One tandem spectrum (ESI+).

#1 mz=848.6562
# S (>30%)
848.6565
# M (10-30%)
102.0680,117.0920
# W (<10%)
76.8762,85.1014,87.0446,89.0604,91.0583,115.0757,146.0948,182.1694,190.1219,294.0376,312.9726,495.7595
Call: No confident formula. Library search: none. Retention 6.8 min.

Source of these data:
Organism: Zea mays with Bacillus subtilis
Acquired on: Q-Exactive
Study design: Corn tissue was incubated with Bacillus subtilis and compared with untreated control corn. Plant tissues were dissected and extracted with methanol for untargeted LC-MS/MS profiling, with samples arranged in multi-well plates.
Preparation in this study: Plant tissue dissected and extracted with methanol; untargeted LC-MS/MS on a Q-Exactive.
Treatment: Bacillus subtilis inoculation
Extract: methanol
Material: corn plant tissue
Study: Corn-Bacillus Interaction V
Keywords: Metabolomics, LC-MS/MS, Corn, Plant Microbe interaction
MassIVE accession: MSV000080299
